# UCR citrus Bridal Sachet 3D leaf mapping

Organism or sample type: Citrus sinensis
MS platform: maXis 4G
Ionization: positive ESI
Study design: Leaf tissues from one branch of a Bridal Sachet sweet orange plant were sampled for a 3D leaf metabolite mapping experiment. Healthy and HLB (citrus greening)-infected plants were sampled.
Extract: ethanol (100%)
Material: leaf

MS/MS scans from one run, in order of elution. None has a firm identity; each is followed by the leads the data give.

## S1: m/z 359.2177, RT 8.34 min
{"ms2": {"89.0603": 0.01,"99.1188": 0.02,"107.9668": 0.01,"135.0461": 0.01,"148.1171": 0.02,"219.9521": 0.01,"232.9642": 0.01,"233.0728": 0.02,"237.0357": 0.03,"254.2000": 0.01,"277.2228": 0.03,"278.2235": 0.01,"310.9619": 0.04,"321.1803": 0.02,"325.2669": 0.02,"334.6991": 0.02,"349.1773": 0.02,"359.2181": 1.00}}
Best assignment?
Tentative composition C20H32NaO4+. This scan alone may not settle the call.

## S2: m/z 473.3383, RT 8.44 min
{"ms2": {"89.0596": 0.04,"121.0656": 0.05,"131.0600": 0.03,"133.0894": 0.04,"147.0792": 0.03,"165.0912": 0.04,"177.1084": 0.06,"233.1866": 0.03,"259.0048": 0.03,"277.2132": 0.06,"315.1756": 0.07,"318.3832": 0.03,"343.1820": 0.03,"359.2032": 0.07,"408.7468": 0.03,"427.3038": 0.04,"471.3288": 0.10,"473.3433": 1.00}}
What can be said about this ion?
By mass alone: 89.0596 C4H9O2+. No formula scored well. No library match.

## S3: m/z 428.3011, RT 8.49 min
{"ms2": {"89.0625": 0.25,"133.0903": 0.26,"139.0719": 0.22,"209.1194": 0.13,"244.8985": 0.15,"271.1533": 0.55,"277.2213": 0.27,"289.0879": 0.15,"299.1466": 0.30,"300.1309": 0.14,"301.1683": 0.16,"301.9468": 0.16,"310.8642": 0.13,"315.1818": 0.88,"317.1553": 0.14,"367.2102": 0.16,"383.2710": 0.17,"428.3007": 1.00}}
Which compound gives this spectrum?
Composition C23H42NO6+; not identified further. This scan alone may not settle the call.

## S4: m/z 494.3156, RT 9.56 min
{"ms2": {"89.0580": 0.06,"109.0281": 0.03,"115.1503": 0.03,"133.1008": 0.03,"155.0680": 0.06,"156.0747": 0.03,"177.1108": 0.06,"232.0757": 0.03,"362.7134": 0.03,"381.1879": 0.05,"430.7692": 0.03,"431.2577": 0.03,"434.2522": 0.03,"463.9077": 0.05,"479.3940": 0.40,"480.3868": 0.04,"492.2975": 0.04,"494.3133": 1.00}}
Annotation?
By mass alone: 133.1008 C10H13+, 89.0580 C4H9O2+. No formula scored well. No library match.

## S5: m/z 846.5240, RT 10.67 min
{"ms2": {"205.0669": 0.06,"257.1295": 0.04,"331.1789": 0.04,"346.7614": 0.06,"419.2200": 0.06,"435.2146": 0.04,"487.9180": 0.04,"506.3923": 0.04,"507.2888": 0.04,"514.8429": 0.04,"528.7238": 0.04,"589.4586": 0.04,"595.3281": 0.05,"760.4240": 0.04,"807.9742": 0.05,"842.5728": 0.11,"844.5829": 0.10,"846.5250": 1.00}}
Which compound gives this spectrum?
No formula scored well. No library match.

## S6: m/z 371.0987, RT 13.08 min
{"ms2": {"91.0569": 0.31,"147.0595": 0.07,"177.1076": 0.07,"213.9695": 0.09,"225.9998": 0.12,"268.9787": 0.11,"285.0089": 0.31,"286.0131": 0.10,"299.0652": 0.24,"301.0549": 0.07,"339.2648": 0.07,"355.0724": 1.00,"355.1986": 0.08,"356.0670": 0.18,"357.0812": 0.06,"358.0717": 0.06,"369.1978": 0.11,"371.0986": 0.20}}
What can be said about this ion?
Reads as siloxane background ion.

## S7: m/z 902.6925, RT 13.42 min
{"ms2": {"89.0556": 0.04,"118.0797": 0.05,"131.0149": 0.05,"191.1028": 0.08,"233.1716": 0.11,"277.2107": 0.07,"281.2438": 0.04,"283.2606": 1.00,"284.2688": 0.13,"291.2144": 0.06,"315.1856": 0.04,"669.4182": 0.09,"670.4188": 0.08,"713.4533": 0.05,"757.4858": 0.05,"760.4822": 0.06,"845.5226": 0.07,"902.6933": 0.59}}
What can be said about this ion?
Tentative composition C50H96NO12+.
Peak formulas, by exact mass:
  281.2438 C18H33O2+
  283.2606 C18H35O2+
  291.2144 C15H31O5+
  902.6933 precursor

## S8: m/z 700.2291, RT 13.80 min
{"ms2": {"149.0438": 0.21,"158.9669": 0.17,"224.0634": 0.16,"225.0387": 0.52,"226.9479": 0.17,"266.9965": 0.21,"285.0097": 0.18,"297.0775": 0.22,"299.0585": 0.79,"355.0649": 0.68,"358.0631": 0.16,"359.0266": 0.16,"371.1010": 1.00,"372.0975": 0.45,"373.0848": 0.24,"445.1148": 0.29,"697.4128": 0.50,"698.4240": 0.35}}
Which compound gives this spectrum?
Reads as siloxane background ion. This scan alone may not settle the call.

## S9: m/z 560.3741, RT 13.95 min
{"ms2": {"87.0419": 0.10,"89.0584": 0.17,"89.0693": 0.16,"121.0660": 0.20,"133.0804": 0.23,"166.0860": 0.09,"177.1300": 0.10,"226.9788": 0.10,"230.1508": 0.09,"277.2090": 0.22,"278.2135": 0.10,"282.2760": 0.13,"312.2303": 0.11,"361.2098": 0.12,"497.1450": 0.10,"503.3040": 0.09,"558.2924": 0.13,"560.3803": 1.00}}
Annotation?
Tentative composition C29H54NO9+. This spectrum alone may not be enough to confirm it.
